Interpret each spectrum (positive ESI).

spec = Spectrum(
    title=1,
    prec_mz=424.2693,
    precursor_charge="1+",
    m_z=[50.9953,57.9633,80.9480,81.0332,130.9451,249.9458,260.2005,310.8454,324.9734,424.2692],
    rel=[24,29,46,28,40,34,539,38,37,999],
    label=["","","","C5H5O+","","","C17H26NO+ (loss of C6H12O5)","","","C23H38NO6+ (precursor)"]
)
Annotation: Tentative composition C23H38NO6+. tR 3.6 min.

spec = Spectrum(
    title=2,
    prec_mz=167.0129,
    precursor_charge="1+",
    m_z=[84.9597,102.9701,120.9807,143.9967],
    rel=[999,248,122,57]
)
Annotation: Likely inorganic or metal-containing ion. tR 3.6 min.

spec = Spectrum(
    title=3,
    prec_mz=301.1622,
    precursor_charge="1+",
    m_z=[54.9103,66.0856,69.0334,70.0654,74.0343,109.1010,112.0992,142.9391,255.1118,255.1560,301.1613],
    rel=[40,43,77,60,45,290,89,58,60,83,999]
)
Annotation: Neutral losses: CH2O2 to 255.1560. Fragments with one fitting formula: 109.1010 C8H13+, 70.0654 C4H8N+, 69.0334 C4H5O+. Commonly read as 70.0654 (proline immonium), though other structures fit. tR 3.6 min.

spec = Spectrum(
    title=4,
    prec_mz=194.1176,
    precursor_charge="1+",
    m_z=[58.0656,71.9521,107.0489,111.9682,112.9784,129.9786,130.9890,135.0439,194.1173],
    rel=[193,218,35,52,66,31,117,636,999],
    label=["C3H8N+ (loss of C8H8O2)","","C7H7O+ (loss of C4H9NO)","","","","","C8H7O2+ (loss of C3H9N)","C11H16NO2+ (precursor)"]
)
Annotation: C11H16NO2+; most likely C11H16NO2 as [M]+. No structure assigned. tR 3.6 min.
Chance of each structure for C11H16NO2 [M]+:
  0.48 (4-carboxyphenyl)methyl-trimethylazanium, C[N+](C)(C)Cc1ccc(C(=O)O)cc1
  0.03 (3-carboxyphenyl)methyl-trimethylazanium, C[N+](C)(C)Cc1cccc(C(=O)O)c1
  0.49 not listed

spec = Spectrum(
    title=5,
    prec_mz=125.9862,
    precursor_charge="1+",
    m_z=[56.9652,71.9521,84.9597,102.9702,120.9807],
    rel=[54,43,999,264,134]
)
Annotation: Probably not a sample metabolite as such: calcium adduct ion, CaC3H4NO2+. tR 3.6 min.

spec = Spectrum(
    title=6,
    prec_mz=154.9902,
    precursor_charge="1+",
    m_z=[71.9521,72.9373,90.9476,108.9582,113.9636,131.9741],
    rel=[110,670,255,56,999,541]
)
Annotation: Likely inorganic or metal-containing ion. tR 3.6 min.

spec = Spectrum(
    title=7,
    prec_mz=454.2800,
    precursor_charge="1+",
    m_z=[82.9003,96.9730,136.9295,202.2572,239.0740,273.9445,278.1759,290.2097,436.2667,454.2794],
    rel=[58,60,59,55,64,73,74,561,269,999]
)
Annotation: Tentative composition C24H40NO7+. A better scan would help confirm this. tR 3.6 min.

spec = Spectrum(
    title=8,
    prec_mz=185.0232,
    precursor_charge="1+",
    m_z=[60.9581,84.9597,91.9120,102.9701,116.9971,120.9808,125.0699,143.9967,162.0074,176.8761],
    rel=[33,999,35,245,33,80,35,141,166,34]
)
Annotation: Probably not a sample metabolite as such: calcium adduct ion, CaC5H9N2O3+. tR 3.6 min.

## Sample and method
Organism: Homo sapiens
MS platform: Q Exactive
Run details: sampling clock time: 17:20; extract: methanol-water (4:1); material: blood plasma; clinical group: sleep deprivation; time: Visit2; method: C18 positive mode Q Exactive
Study: ONR Primary - Human-Plasma
